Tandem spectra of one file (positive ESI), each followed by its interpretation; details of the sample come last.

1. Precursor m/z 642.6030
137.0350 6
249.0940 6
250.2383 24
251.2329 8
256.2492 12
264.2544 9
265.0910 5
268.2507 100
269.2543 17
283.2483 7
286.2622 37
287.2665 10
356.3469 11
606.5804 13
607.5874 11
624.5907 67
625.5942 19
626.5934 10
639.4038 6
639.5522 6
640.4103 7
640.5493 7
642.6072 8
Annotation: Losses from the precursor: H2O to 624.5907, 2 H2O to 606.5804. RT 9.1 min.

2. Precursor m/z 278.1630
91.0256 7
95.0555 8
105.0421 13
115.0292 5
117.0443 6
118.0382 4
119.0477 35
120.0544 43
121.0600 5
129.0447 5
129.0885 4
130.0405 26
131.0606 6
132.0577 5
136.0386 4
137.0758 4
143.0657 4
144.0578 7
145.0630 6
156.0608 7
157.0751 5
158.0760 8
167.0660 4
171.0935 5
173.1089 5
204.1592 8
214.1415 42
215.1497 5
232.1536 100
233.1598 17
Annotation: Low-mass fragments fit 131.0606 C8H7N2+, 117.0443 C7H5N2+. RT 3.3 min.

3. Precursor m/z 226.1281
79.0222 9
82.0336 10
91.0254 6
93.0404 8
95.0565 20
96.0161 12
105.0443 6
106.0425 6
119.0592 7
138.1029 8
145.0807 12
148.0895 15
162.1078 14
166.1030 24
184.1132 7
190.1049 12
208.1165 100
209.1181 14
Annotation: Losses from the precursor: H2O to 208.1165. Low-mass fragments fit 105.0443 C6H5N2+. RT 2.9 min.

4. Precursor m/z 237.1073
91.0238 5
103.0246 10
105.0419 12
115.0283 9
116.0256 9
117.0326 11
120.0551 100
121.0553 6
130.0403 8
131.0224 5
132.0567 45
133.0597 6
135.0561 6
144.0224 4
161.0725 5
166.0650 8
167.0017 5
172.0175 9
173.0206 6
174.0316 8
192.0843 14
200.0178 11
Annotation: Losses from the precursor: CH3NO to 192.0843. RT 1.1 min.

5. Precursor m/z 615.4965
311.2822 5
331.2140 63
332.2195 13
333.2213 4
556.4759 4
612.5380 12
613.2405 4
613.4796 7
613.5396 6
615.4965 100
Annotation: Ranked ion formulas (unconfirmed): C34H67N2O7+ (65% of fragment height). RT 8.7 min.

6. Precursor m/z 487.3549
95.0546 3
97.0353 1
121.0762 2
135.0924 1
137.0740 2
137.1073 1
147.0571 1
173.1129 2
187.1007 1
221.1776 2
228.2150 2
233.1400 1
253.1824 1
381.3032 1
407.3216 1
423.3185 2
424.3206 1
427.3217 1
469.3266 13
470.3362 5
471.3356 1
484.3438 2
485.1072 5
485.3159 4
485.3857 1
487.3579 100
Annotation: Low-mass fragments fit 137.1073 C8H13N2+, 121.0762 C7H9N2+. RT 5.8 min.

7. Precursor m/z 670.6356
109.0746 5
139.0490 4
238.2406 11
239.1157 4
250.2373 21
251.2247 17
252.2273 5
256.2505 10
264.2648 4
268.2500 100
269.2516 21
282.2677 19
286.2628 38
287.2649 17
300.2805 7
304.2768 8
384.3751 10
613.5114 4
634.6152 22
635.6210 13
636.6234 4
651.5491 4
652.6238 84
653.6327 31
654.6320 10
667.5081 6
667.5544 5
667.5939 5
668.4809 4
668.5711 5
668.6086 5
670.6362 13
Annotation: Ion formula probably C41H84NO5+. RT 8.0 min.

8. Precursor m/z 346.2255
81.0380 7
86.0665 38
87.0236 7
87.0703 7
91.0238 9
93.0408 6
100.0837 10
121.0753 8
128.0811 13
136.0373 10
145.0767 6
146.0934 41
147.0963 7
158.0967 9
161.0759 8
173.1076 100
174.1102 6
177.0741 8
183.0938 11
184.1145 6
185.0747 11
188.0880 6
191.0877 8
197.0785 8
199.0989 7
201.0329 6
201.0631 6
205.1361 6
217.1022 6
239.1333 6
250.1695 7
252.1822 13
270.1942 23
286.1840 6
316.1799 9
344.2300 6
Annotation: Low-mass fragments fit 173.1076 C11H13N2+, 158.0967 C11H12N+. RT 3.1 min.

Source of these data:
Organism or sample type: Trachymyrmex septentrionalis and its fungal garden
Instrument: impact HD
Extract: dichloromethane:methanol 2:1
Latitude and longitude as deposited: 34.59 N, 78.45 W
Material: fungus garden
Title: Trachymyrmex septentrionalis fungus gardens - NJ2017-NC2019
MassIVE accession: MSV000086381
